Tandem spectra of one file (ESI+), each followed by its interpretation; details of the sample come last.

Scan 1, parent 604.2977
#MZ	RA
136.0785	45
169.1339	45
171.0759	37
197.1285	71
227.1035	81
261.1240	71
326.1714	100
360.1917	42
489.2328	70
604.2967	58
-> Likely beta-casochemotide-1, CC(C)C(NC(=O)C1CCCN1C(=O)C(N)Cc1ccc(O)cc1)C(=O)NC(CCC(=O)O)C(=O)N1CCCC1C(=O)O or a close isomer (C29H41N5O9, [M+H]+). Elutes at 146 s.
Candidates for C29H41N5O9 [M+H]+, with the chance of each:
beta-casochemotide-1, CC(C)C(NC(=O)C1CCCN1C(=O)C(N)Cc1ccc(O)cc1)C(=O)NC(CCC(=O)O)C(=O)N1CCCC1C(=O)O: 0.72
not listed: 0.28
Peaks:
604.2967: C29H42N5O9+ (precursor)
489.2328: C24H33N4O7+
360.1917: C19H26N3O4+
326.1714: C15H24N3O5+
261.1240: C14H17N2O3+
227.1035: C10H15N2O4+
197.1285: C10H17N2O2+
171.0759: C7H11N2O3+
169.1339: C9H17N2O+

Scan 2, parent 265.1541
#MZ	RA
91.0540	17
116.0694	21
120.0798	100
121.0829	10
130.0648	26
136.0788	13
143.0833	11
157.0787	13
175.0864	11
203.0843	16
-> The ion is C14H21N2O3+. Elutes at 146 s.

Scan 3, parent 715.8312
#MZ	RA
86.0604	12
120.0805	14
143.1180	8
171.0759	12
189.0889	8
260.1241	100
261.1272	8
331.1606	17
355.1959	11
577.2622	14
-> Fragments with one fitting formula: 171.0759 C7H11N2O3+, 120.0805 C8H10N+, 86.0604 C4H8NO+. No formula scored well. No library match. Elutes at 149 s.

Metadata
MS platform: maXis
Run type: medium control
Extract: methanol
Medium: fecal culture medium with bile salts
Method: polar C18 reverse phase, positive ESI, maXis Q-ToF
Strain: Prevotella sp. F0295
Time: 72 h anaerobic incubation
Study: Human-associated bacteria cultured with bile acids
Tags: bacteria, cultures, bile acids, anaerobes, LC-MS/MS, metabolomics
